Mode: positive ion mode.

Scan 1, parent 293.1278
strong (>30%): 293.127 [precursor] 236.054 [C12H9N2NaO2+•]
medium (5-30%): 245.084 237.110 237.057 235.130 163.073 [C8H12NaO2+] 150.098 137.060 123.080 [C8H11O+]
Annotation: Likely Quinolactacin A, CCC(C)C1N=C(O)c2c1n(C)c1ccccc1c2=O (C16H18N2O2, [M+Na]+). tR 3.1 min.
Candidates for C16H18N2O2 [M+Na]+, with the chance of each: Quinolactacin A, CCC(C)C1N=C(O)c2c1n(C)c1ccccc1c2=O 0.70; Quinolactacin E, CC(C)CC1NC(=O)c2c1n(C)c1ccccc1c2=O 0.04; something else 0.26

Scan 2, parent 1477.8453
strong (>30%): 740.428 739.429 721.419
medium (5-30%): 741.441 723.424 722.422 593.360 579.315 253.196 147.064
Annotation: The ion is C78H125O26+. Another ion of the same compound would help confirm this. Some main peaks are unassigned, so the spectrum may be mixed. tR 3.8 min.

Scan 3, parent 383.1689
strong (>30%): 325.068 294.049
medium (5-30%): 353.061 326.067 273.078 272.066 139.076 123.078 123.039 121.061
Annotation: Tentative composition C19H27O8+. Another ion of the same compound would help confirm this. Some main peaks are unassigned, so the spectrum may be mixed. tR 4.0 min.

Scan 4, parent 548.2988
strong (>30%): 142.026 [C2H9NO4P+]
medium (5-30%): 263.235 [C18H31O+] 251.125 153.054 [C8H9O3+] 139.039 [C7H7O3+] 137.057 135.116 [C10H15+] 123.042 109.100 [C8H13+] 95.085 [C7H11+]
Annotation: Tentative composition C26H47NO9P+. tR 4.1 min.
Candidates for C26H46NO9P [M+H]+, with the chance of each: AKML D, CC1CCCC=CCCCCCCCCC(O)C(O)C2OC2C(OP(=O)(O)OCCN)CC=CC(=O)O1 0.23; something else 0.77

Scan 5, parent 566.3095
strong (>30%): 142.025 [C2H9NO4P+]
medium (5-30%): 263.234 [C18H31O+] 245.231 219.211 [C16H27+] 153.056 139.037 123.041 121.102 109.101 [C8H13+] 95.085 [C7H11+]
Annotation: Ion C26H49NO10P+, likely [M+H]+ of C26H48NO10P; structure open. This scan alone may not settle the call. tR 4.1 min.

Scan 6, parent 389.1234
strong (>30%): 357.096 [C19H17O7+] 329.102 [C18H17O6+ (*c1cc(OC)cc(OC)c1C(=O)c1coc(C=CC)c(OC)c1=O)] 211.059 [C10H11O5+] 193.051
medium (5-30%): 299.055 [C16H11O6+] 233.045 [C12H9O5+] 212.063 165.054 [C9H9O3+ (*c1coc(C=CC)c(OC)c1=O)] 137.059 123.080 [C8H11O+]
Annotation: Likely 3-O-methylfunicone, CC=Cc1occ(C(=O)c2c(OC)cc(OC)cc2C(=O)OC)c(=O)c1OC (C20H20O8, [M+H]+). Class: Organooxygen compounds. tR 4.2 min.
Candidates for C20H20O8 [M+H]+, with the chance of each: 3-O-methylfunicone, CC=Cc1occ(C(=O)c2c(OC)cc(OC)cc2C(=O)OC)c(=O)c1OC 0.81; COC(=O)c1cc(OC)c(C2OC(=O)c3c(OC)cc(OC)cc32)c(OC)c1 0.06; something else 0.13

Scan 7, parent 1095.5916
strong (>30%): 142.026 [C2H9NO4P+]
medium (5-30%): 548.300 389.270 371.262 263.236 [C18H31O+] 237.217 153.054 [C8H9O3+]
weak (<5%): 149.134 143.032 139.074 [C8H11O2+]
Annotation: [2M+H]+ of C26H46NO9P; best candidate, uncertain: AKML D, CC1CCCC=CCCCCCCCCC(O)C(O)C2OC2C(OP(=O)(O)OCCN)CC=CC(=O)O1. Another ion of the same compound would help confirm this. tR 4.3 min.

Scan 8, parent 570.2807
strong (>30%): 429.260
medium (5-30%): 430.262 267.117 [C21H15+] 237.111 209.077 181.081 179.067 [C8H12NaO3+] 164.007 [C2H8NNaO4P+] 123.043 120.966
Annotation: [M+Na]+ of C26H46NO9P; best candidate, uncertain: AKML D, CC1CCCC=CCCCCCCCCC(O)C(O)C2OC2C(OP(=O)(O)OCCN)CC=CC(=O)O1. Another ion of the same compound would help confirm this. tR 4.3 min.

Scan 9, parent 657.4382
strong (>30%): 323.186 [C18H27O5+] 267.123 [C14H19O5+]
medium (5-30%): 527.301 [C31H43O7+] 471.237 [C27H35O7+] 433.186 [C23H29O8+] 415.176 [C23H27O7+] 324.189 268.125 219.174 [C15H23O+] 163.112 [C11H15O+]
Annotation: [M+H]+ of C39H60O8; best candidate, uncertain: CC(C)(C)c1cc(CCC(=O)OCC(CO)(CO)COC(=O)CCc2cc(C(C)(C)C)c(O)c(C(C)(C)C)c2)cc(C(C)(C)C)c1O. Class: Benzene and substituted derivatives. tR 6.0 min.
Candidates for C39H60O8 [M+H]+, with the chance of each: CC(C)(C)c1cc(CCC(=O)OCC(CO)(CO)COC(=O)CCc2cc(C(C)(C)C)c(O)c(C(C)(C)C)c2)cc(C(C)(C)C)c1O 0.64; CC(C)(C)c1cc(CCC(=O)OCC(C)(COC(=O)CCc2cc(C(C)(C)C)c(O)c(C(C)(C)C)c2)C(O)O)cc(C(C)(C)C)c1O 0.07; something else 0.29

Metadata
Organism: Parasarocladium debruynii
Instrument: impact HD
Preparation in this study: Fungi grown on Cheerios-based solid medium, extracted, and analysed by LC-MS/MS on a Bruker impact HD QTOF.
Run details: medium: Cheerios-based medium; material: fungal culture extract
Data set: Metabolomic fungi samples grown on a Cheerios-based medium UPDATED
Tags: Metabolomic, fungi, Microbes, Cheerios
